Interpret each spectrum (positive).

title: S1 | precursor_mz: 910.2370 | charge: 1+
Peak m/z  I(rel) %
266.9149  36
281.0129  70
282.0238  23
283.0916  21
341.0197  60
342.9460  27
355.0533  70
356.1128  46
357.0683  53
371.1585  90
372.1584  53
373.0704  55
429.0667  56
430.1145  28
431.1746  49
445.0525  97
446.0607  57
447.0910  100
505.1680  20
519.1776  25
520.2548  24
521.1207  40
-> Reads as siloxane background ion. A better scan would help confirm this. Estimated probability 0.93. tR 3496 s.

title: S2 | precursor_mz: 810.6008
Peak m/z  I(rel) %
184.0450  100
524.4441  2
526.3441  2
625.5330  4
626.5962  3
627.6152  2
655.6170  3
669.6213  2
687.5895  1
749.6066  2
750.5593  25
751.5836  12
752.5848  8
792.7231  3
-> Ion formula probably C46H85NO8P+. A better scan would help confirm this. tR 3497 s.

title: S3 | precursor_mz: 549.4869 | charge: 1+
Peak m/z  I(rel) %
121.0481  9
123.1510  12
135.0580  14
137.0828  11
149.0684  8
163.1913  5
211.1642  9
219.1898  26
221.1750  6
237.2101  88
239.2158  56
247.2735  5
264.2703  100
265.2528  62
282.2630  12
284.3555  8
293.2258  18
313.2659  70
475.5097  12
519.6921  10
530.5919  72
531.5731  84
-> The ion is C35H65O4+. A better scan would help confirm this. Some main peaks are unassigned, so the spectrum may be mixed. tR 3456 s.

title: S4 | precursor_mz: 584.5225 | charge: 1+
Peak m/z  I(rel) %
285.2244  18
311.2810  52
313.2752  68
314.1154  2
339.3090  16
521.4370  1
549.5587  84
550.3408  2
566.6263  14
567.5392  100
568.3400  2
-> The ion is C35H70NO5+. A better scan would help confirm this. Some main peaks are unassigned, so the spectrum may be mixed. tR 3444 s.

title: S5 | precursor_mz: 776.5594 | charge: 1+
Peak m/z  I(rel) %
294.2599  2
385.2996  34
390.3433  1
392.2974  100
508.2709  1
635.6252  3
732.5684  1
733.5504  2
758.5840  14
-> Ion formula probably C45H79NO7P+. Estimated probability 0.82. tR 3439 s.
Annotated peaks: 385.2996 = C25H39NO2+• | 392.2974 = C27H38NO+

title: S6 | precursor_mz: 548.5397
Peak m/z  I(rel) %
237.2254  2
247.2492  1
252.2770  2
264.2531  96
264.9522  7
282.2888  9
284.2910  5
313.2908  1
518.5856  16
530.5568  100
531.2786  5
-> The ion is C36H70NO2+. A better scan would help confirm this. Some main peaks are unassigned, so the spectrum may be mixed. tR 3464 s.

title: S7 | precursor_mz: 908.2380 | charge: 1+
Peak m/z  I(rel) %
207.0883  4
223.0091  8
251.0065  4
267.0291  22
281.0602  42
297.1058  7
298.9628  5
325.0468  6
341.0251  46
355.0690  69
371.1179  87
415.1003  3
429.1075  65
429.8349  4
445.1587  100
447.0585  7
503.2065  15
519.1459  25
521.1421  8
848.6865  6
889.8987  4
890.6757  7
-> Reads as siloxane background ion. A better scan would help confirm this. Estimated probability 0.93. tR 3439 s.

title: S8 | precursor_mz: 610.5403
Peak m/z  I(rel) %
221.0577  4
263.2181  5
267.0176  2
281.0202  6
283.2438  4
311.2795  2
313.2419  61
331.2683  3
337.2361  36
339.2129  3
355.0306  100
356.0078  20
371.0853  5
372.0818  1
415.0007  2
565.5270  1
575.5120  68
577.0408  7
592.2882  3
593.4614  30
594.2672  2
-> Ion formula probably C37H72NO5+. Some main peaks are unassigned, so the spectrum may be mixed. tR 3500 s.

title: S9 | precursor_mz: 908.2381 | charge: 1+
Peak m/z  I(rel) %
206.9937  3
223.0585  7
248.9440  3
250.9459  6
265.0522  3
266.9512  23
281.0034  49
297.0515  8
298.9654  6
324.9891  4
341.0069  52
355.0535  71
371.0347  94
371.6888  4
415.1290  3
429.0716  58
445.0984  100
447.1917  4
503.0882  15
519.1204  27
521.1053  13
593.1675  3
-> Reads as siloxane background ion. A better scan would help confirm this. Estimated probability 0.93. tR 3499 s.

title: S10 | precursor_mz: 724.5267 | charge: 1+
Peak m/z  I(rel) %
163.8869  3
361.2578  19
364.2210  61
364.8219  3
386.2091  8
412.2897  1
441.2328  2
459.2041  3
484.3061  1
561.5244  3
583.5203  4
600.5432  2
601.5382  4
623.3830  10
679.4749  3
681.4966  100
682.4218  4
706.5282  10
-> The ion is C39H76NNaO7P+. A better scan would help confirm this. Some main peaks are unassigned, so the spectrum may be mixed. tR 3432 s.

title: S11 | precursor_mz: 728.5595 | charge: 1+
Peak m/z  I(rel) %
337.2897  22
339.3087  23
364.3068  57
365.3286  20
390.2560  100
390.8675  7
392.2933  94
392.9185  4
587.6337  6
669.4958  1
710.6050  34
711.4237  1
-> Ion formula probably C41H79NO7P+. Estimated probability 0.76. tR 3497 s.
Annotated peaks: 337.2897 = C25H37+ | 392.2933 = C20H43NO4P+

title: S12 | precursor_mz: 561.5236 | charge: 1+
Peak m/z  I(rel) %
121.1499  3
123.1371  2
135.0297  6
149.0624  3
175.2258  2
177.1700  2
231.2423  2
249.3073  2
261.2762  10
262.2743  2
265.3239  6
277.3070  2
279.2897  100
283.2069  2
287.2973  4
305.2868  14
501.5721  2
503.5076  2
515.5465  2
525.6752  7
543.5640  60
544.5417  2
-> Ion formula probably C37H69O3+. A better scan would help confirm this. Some main peaks are unassigned, so the spectrum may be mixed. tR 3429 s.

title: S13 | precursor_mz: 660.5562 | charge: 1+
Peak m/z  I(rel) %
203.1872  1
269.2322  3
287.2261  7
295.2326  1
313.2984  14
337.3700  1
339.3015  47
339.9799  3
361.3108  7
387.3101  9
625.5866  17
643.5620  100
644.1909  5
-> Ion formula probably C41H74NO5+. A better scan would help confirm this. Some main peaks are unassigned, so the spectrum may be mixed. tR 3480 s.

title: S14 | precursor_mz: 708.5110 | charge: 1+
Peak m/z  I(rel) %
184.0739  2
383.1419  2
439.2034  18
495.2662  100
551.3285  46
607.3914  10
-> Ranked ion formulas (unconfirmed): C44H71NO4P+ 0.12. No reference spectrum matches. tR 3453 s.

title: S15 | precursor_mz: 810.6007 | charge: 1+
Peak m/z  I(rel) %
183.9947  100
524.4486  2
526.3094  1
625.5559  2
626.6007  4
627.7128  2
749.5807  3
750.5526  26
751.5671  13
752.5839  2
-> A weak lead: PC 38:4, C46H84NO8P, [M+H]+. A better scan would help confirm this. Estimated probability 0.67. tR 3435 s.
Annotated peaks: 751.5671 = C44H80O7P+ (C2H5NO lost)

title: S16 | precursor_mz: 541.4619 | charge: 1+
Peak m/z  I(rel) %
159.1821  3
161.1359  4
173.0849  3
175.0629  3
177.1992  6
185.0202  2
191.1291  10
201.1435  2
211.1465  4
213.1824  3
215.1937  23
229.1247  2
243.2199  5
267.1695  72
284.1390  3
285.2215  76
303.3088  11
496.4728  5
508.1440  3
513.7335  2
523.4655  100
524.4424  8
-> The ion is C36H61O3+. A better scan would help confirm this. Some main peaks are unassigned, so the spectrum may be mixed. tR 3478 s.

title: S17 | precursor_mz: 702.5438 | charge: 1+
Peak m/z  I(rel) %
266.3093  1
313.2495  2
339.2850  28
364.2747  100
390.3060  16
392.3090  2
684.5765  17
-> The ion is C39H77NO7P+. A better scan would help confirm this. Estimated probability 0.97. tR 3475 s.

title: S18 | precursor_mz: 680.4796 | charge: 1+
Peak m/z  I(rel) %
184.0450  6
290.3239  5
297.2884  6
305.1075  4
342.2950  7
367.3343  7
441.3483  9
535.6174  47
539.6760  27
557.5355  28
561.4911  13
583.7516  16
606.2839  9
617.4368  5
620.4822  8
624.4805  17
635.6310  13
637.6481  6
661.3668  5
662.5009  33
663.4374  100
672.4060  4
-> Ion formula probably C42H67NO4P+. Another ion of the same compound would help confirm this. Some main peaks are unassigned, so the spectrum may be mixed. tR 3455 s.

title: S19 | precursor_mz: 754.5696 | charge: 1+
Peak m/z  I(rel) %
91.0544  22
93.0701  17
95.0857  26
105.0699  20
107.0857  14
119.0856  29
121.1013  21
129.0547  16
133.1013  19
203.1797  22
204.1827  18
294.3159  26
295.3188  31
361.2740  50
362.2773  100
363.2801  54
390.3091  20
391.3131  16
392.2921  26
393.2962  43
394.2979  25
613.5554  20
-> Fragments with one fitting formula: 133.1013 C10H13+, 129.0547 C6H9O3+, 121.1013 C9H13+, 119.0856 C9H11+, 107.0857 C8H11+, 105.0699 C8H9+, 95.0857 C7H11+, 93.0701 C7H9+, 91.0544 C7H7+. Commonly read as 91.0544 (benzyl or tropylium), though other structures fit. No formula scored well. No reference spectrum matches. tR 3457 s.

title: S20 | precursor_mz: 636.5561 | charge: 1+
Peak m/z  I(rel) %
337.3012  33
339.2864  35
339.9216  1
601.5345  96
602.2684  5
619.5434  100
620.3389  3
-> The ion is C39H74NO5+. A better scan would help confirm this. Some main peaks are unassigned, so the spectrum may be mixed. tR 3498 s.

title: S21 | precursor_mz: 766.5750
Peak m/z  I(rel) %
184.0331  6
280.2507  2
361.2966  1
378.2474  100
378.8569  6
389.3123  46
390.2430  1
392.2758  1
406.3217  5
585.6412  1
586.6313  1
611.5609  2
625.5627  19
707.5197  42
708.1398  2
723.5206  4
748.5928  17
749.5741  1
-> Ion formula probably C44H81NO7P+. tR 3491 s.

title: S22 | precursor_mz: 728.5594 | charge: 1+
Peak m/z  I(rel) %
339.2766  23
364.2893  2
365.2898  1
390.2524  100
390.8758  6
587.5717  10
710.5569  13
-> A weak lead: PE 36:1, C41H80NO8P, [M+H-H2O]+. A better scan would help confirm this. Estimated probability 0.67. tR 3436 s.

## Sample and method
Species: Mus musculus
Instrument: LTQ Orbitrap Velos Pro
Preparation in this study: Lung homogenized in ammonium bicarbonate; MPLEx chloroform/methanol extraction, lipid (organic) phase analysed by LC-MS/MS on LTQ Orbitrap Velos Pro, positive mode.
Material: lung
Method: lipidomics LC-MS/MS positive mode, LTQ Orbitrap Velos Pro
Time: 2 days
Title: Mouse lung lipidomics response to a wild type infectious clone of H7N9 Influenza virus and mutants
Tags: omics, lipidomics, H7N9
Accession: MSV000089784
